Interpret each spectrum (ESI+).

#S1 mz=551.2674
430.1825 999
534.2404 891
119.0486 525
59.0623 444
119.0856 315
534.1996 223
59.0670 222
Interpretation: Mass differences fit NH3 to 534.2404. Low-mass fragments fit 119.0856 C9H11+. Candidate ion formulas, none certain: C38H35N2O2+, score 0.23; C30H39N4O4S+, score 0.09. Retention time: 1.1 min.

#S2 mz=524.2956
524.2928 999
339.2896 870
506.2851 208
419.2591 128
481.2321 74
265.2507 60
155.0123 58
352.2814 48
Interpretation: Mass differences fit H2O to 506.2851. Candidate ion formulas, none certain: C29H43NNaO6+, score 0.47. Retention time: 1.3 min.

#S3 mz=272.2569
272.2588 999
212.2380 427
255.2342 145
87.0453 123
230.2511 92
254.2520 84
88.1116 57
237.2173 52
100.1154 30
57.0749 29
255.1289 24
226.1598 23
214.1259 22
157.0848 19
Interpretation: Ion formula probably C16H34NO2+. A better scan would help confirm this. Retention time: 1.3 min.

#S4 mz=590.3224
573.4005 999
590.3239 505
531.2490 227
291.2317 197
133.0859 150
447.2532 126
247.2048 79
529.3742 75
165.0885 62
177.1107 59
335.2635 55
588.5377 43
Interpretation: Mass differences fit C3H9N to 531.2490. Ion formula probably C30H50NNaO7P+. A better scan would help confirm this. Retention time: 1.3 min.

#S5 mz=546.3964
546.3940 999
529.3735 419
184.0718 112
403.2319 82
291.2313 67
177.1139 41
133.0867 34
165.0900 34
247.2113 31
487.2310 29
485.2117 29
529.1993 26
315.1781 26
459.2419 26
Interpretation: Mass differences fit NH3 to 529.3735. Low-mass fragments fit 133.0867 C6H13O3+. Retention time: 1.4 min.

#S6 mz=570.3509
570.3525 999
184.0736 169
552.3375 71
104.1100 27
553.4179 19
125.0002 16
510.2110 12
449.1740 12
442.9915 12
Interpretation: Ion C30H53NO7P+, likely [M+H]+ of C30H52NO7P; structure open. A better scan would help confirm this. Retention time: 1.4 min.

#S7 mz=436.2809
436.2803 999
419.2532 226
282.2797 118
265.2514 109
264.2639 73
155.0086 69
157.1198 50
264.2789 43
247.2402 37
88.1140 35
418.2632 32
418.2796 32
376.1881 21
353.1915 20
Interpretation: Ion formula probably C21H43NO6P+. A better scan would help confirm this. Retention time: 1.5 min.

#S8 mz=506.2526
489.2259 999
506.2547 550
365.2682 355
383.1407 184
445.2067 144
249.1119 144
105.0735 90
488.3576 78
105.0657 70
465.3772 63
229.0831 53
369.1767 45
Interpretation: Mass differences fit NH3 to 489.2259. Low-mass fragments fit 105.0657 C3H9N2O2+. Retention time: 1.5 min.

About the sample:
Organism: Mus musculus
Material: sciatic nerve
Genotype: db/m
Enos background: +/+
Health: control
Data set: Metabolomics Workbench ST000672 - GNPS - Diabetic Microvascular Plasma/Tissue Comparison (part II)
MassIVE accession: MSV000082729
